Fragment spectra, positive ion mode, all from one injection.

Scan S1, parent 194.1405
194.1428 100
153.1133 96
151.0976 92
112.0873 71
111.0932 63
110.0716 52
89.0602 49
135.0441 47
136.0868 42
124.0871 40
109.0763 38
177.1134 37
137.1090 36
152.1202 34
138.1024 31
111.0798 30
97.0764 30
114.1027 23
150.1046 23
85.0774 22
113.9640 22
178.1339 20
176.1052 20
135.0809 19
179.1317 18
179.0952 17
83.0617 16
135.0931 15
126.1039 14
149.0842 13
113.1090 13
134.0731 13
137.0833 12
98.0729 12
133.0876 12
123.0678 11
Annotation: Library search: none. No formula scored well. Mass differences fit NH3 to 177.1134. Small ions: 137.1090 C8H13N2+, 113.1090 C6H13N2+, 111.0932 C6H11N2+, 109.0763 C6H9N2+, 97.0764 C5H9N2+, 89.0602 C4H9O2+, 85.0774 C4H9N2+, 83.0617 C4H7N2+. Observed at 419 s.

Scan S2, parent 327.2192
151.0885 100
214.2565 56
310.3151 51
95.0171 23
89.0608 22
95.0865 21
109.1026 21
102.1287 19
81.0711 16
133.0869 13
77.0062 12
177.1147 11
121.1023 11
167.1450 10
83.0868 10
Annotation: Ion formula probably C18H31O5+. This spectrum alone may not be enough to confirm it. Observed at 396 s.

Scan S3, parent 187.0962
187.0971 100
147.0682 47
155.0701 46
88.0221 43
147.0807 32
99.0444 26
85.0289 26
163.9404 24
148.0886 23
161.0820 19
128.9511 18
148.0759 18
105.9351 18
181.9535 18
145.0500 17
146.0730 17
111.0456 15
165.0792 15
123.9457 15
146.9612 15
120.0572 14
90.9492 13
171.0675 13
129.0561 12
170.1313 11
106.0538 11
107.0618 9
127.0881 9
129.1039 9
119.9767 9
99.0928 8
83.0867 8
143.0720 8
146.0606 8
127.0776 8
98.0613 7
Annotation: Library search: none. No formula scored well. Mass differences fit CH4O to 155.0701, C3H6 to 145.0500. Small ions: 129.1039 C6H13N2O+, 127.0881 C6H11N2O+, 111.0456 C6H7O2+, 85.0289 C4H5O2+, 83.0867 C6H11+. Observed at 439 s.

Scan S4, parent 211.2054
95.0859 100 C7H11+
81.0705 55 C6H9+
111.0932 44
85.1017 38 C6H13+
109.1017 37 C8H13+
97.1017 28 C7H13+
152.1201 25
97.0776 22
153.1157 20
195.1631 19
88.0772 19
110.0727 19
109.0775 18
152.0840 18
85.0774 17
124.0884 16
83.0868 15 C6H11+
113.1083 14
154.1356 14
112.0884 14
154.0988 10
126.1040 10
153.1038 10
123.0932 9
137.1090 9
83.0615 9
168.1146 9
123.1183 8 C9H15+
114.1042 8
151.0990 7
82.0665 7
85.0660 7 C5H9O+
96.0823 7
128.1198 7
169.1103 6
113.0722 6
Annotation: Ion formula probably C14H27O+. Estimated probability 0.59. Observed at 448 s.

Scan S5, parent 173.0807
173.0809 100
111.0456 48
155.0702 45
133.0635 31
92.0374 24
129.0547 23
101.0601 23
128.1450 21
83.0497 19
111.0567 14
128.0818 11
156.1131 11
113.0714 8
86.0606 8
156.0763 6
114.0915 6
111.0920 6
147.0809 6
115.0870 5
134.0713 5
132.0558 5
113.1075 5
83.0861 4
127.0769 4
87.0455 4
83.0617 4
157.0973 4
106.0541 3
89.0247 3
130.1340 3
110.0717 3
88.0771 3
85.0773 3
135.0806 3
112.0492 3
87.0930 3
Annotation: Ion formula C8H13O4+; adduct and structure open. May be an in-source fragment. Observed at 460 s.

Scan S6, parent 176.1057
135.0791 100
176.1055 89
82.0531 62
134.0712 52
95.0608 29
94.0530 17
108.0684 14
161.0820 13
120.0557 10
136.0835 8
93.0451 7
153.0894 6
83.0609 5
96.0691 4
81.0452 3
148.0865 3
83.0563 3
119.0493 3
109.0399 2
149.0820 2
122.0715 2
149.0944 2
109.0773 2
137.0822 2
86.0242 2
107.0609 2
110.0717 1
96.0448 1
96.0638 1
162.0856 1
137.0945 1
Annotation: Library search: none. No formula scored well. Observed at 420 s.

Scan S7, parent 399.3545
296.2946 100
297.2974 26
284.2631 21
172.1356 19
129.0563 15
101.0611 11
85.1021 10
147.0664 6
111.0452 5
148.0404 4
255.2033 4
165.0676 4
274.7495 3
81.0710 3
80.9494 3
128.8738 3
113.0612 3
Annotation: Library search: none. No formula scored well. Small ions: 101.0611 C5H9O2+, 85.1021 C6H13+. Observed at 359 s.

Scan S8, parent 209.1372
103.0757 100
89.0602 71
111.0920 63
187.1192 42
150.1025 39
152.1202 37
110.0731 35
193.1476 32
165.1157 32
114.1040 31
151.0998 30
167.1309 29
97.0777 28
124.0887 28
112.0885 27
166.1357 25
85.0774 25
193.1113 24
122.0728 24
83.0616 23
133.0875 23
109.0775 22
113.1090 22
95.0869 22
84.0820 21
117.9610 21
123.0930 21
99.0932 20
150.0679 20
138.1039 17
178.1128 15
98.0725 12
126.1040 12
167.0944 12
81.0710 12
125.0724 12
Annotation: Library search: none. No formula scored well. Small ions: 113.1090 C6H13N2+, 111.0920 C6H11N2+, 99.0932 C5H11N2+, 97.0777 C5H9N2+, 95.0869 C7H11+, 89.0602 C4H9O2+, 85.0774 C4H9N2+, 84.0820 C5H10N+, 83.0616 C4H7N2+, 81.0710 C6H9+. Observed at 427 s.

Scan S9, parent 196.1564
179.0928 100
137.0839 68 C6H9N4+
153.1133 63 C7H13N4+
112.0872 57 C5H10N3+
111.0920 47 C6H11N2+
138.1025 46 C7H12N3+
155.0927 41
196.1564 41 precursor
113.0836 36 C4H9N4+
179.1316 27
151.0979 25 C7H11N4+
114.1028 25 C5H12N3+
137.1090 24 C8H13N2+
109.0763 24 C6H9N2+
85.0766 24 C4H9N2+
110.0716 24 C5H8N3+
113.1075 21 C6H13N2+
155.1292 20 C7H15N4+
97.0775 19 C5H9N2+
114.1294 16 C7H16N+
113.9639 16
139.1248 15 C8H15N2+
154.1359 14 C8H16N3+
126.1028 14 C6H12N3+
124.0872 14 C6H10N3+
131.9741 13
181.1474 13
96.0823 13 C6H10N+
136.0887 12 C7H10N3+
140.1196 12 C7H14N3+
138.0679 12
180.1525 12
152.1204 12
95.0619 10 C5H7N2+
98.0980 10 C6H12N+
99.0932 10 C5H11N2+
Annotation: Ion formula probably C9H18N5+. Estimated probability 0.88. Observed at 456 s.

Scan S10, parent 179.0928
137.0821 100 C6H9N4+
95.0608 24 C5H7N2+
179.0926 17 precursor
138.0862 7
120.0558 5 C6H6N3+
110.0715 3
138.1018 3
139.0977 3
161.0820 3
136.0870 3
97.0764 2
96.0561 2
138.0661 2
119.0494 2
111.0919 1
153.1131 1
112.0872 1
97.0400 1
122.0712 1
99.0556 1
109.0764 1
83.0609 1
96.0641 1
Annotation: Likely formula C8H10N4O ([M+H]+, ion C8H11N4O+). Estimated probability 0.83. Observed at 420 s.

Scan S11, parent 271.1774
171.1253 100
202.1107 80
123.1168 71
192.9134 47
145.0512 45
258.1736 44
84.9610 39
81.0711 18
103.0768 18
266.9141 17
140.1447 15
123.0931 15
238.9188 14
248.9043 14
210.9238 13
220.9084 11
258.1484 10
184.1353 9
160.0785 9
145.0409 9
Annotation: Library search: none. Ranked ion formulas (unconfirmed): C12H23N4O3+ (56% of fragment height). Small ions: 140.1447 C9H18N+, 123.0931 C7H11N2+, 81.0711 C6H9+. Observed at 127 s.

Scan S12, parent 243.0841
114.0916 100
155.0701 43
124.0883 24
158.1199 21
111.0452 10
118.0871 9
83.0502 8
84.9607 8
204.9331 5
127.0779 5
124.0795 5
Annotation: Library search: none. No formula scored well. Small ions: 83.0502 C5H7O+. Observed at 123 s.

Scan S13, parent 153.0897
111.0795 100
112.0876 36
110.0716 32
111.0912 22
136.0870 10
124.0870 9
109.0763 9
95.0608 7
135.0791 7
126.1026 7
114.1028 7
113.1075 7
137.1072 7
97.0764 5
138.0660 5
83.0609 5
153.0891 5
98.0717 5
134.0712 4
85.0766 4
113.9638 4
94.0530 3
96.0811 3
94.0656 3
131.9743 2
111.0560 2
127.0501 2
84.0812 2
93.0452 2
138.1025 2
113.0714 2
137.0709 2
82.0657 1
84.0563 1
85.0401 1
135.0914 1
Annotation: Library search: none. No formula scored well. Mass differences fit C2H2O to 111.0795. Small ions: 109.0763 C6H9N2+, 97.0764 C5H9N2+, 95.0608 C5H7N2+, 83.0609 C4H7N2+. Observed at 411 s.

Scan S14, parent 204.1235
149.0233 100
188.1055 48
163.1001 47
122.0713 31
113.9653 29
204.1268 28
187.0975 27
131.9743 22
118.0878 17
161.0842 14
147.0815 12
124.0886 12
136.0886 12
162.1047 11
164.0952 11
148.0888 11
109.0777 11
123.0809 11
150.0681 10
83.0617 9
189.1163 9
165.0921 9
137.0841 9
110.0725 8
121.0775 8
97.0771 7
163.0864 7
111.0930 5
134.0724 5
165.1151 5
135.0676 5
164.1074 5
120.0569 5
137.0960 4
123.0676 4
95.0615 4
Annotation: Ion formula probably C10H14N5+. This ion alone may not settle the call. Observed at 438 s.

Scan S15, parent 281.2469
219.0763 100
95.0859 93 C7H11+
81.0712 83 C6H9+
97.1016 67 C7H13+
109.1015 64 C8H13+
83.0861 62 C6H11+
89.0601 47
245.2261 33 C18H29+
123.1171 30 C9H15+
107.0718 29
121.1011 27 C9H13+
237.0906 26
107.0859 25 C8H11+
149.1328 24 C11H17+
111.1184 24 C8H15+
93.0713 21 C7H9+
135.1184 20 C10H15+
193.1004 20
85.1025 19 C6H13+
175.0526 18
133.1028 16 C10H13+
161.1343 16
220.0820 15
263.2417 15
163.1500 14 C12H19+
247.2449 14
125.0973 14 C8H13O+
99.0816 14 C6H11O+
133.0872 13
137.1329 12 C10H17+
79.0554 12 C6H7+
119.0865 10 C9H11+
97.0655 10 C6H9O+
139.1121 9 C9H15O+
175.1496 8
147.1183 8 C11H15+
Annotation: Ion formula C18H33O2+; adduct and structure open. Likely class: Fatty Acyls. Estimated probability 1.00. Observed at 436 s.

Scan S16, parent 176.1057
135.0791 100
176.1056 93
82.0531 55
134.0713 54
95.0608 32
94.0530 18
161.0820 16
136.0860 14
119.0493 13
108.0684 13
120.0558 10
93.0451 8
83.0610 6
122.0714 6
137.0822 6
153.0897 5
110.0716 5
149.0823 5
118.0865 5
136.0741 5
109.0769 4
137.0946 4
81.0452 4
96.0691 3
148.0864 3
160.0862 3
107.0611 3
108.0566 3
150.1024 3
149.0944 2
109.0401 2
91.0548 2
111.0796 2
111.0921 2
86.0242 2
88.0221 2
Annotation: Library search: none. No formula scored well. Observed at 455 s.

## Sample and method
Sample origin: Homo sapiens
Acquired on: Q Exactive
Study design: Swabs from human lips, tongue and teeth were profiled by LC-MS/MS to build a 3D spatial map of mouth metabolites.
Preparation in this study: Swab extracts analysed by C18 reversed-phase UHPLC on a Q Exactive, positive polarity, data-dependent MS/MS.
Material: mouth swab
Method: C18 RP-UHPLC, Q Exactive, positive mode
Title: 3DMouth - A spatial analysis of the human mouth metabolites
